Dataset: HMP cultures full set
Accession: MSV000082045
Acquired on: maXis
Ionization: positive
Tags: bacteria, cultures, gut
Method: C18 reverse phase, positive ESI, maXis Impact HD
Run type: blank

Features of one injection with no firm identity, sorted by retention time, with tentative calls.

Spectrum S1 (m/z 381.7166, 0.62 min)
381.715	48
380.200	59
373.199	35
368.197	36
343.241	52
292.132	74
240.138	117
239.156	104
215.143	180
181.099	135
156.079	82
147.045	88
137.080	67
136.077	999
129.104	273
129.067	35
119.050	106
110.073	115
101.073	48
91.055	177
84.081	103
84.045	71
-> Low-mass fragments fit 91.055 C7H7+, 84.081 C5H10N+, 84.045 C4H6NO+. Commonly read as 91.055 (benzyl or tropylium), though other structures fit. No confident formula. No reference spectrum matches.

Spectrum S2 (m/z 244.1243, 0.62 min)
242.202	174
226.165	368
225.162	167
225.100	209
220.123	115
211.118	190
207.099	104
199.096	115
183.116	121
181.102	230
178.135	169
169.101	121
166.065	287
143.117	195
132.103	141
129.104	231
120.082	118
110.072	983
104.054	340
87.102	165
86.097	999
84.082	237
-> Low-mass fragments fit 169.101 C13H13+. No confident formula. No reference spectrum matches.

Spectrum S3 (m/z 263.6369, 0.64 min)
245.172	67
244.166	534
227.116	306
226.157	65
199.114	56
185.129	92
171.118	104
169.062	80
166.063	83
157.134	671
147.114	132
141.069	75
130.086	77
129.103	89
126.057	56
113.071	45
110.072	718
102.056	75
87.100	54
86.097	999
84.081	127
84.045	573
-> No confident formula. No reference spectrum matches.

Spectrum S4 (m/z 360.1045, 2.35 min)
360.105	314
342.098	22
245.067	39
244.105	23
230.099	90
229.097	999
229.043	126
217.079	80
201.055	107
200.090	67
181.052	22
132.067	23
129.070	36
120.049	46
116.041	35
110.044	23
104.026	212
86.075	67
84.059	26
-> No confident formula. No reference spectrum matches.

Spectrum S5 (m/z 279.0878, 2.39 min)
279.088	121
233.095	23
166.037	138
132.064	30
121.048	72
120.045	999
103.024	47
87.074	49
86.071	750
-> Formula candidates: C12H12FN4O3+ (93% of fragment height). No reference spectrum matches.

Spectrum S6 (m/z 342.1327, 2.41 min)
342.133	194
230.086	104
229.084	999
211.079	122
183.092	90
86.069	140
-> Formula candidates: C12H25NO8P+ (82% of fragment height). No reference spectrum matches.

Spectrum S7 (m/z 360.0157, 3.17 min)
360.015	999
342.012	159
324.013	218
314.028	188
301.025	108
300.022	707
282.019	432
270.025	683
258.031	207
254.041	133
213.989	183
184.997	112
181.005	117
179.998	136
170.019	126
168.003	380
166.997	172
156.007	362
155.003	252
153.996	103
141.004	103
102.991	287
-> No confident formula. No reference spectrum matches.

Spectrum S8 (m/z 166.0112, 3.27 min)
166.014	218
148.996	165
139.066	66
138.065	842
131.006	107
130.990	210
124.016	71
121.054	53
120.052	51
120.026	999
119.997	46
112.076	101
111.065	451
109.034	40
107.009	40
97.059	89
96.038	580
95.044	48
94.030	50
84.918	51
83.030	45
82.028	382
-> No confident formula. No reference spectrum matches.

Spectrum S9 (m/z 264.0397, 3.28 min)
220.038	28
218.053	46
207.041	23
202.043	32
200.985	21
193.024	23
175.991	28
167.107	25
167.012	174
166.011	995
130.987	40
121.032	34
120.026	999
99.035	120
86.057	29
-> No confident formula. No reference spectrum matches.

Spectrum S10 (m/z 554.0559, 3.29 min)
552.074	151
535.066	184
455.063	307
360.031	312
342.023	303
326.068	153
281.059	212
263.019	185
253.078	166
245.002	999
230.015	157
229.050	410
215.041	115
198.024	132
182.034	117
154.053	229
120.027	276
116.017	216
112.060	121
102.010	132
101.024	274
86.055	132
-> Low-mass fragments fit 101.024 C4H5O3+. No confident formula. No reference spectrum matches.

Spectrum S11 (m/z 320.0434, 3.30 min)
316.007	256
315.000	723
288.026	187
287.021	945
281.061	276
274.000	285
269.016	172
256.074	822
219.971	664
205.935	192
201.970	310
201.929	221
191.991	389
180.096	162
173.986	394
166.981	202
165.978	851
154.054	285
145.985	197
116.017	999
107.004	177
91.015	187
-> Mass differences fit C2H6O to 274.000, C6H10O4 to 173.986. No confident formula. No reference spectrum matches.

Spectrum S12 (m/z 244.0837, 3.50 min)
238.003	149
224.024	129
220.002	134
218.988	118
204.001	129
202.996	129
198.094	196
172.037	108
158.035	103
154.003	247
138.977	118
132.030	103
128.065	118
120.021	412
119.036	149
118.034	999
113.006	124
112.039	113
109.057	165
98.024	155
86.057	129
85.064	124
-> Low-mass fragments fit 112.039 C5H6NO2+, 98.024 C4H4NO2+. No confident formula. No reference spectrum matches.

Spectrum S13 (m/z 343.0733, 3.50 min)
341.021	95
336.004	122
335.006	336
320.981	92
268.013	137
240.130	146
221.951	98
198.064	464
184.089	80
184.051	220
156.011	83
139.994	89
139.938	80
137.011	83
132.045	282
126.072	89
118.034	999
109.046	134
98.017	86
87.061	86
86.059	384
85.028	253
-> Low-mass fragments fit 86.059 C4H8NO+, 85.028 C4H5O2+. No confident formula. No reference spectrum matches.

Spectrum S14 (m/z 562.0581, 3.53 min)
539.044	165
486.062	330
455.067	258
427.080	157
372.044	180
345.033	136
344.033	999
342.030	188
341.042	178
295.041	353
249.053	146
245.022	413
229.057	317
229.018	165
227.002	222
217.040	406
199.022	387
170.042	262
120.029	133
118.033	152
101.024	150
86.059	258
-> Low-mass fragments fit 86.059 C4H8NO+. No confident formula. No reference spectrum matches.

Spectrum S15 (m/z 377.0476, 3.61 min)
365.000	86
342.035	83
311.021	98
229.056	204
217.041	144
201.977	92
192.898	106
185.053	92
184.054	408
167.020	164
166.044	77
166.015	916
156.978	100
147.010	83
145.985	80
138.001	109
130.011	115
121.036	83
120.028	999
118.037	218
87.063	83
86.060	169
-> Low-mass fragments fit 86.060 C4H8NO+. Formula candidates: C13H17N2O7S2+ (85% of fragment height). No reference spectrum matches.

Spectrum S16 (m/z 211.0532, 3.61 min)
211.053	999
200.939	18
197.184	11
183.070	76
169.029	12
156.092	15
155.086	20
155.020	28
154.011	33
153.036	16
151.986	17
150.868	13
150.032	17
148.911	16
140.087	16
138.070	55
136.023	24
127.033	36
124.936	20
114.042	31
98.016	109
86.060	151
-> Low-mass fragments fit 86.060 C4H8NO+. No confident formula. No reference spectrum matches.

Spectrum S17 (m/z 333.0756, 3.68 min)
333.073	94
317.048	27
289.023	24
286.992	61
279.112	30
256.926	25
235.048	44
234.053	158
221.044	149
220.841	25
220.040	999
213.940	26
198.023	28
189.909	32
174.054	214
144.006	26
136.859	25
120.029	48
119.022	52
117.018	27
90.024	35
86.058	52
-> Formula candidates: C12H17N2O7S+ (69% of fragment height). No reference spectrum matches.

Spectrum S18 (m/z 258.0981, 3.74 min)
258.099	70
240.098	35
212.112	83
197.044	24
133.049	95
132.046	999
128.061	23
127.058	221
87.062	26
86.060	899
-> Low-mass fragments fit 86.060 C4H8NO+. Formula candidates: C12H20NOS2+ (57% of fragment height). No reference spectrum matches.

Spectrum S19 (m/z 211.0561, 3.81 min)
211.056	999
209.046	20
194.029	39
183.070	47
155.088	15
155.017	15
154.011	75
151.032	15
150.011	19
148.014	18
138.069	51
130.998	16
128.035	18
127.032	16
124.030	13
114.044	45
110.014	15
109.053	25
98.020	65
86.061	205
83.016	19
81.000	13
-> Mass differences fit NH3 to 194.029. Low-mass fragments fit 86.061 C4H8NO+. No confident formula. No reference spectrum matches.

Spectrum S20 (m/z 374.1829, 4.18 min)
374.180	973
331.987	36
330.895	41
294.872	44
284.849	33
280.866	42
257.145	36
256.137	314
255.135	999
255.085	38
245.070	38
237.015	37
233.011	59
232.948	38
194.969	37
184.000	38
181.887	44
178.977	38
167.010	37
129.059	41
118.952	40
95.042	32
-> Ion formula probably C21H25N3NaO2+.

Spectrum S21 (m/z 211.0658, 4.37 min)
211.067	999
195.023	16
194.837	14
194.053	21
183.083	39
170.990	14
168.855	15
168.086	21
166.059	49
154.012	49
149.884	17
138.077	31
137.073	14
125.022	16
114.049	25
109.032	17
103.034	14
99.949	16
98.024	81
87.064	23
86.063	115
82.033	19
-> No confident formula. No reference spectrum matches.

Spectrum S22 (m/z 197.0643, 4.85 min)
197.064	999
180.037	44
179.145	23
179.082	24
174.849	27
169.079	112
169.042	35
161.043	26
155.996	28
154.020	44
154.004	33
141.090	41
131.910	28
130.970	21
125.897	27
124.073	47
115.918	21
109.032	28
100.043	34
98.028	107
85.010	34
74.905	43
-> Mass differences fit NH3 to 180.037, 2 H2O to 161.043. No confident formula. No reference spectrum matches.
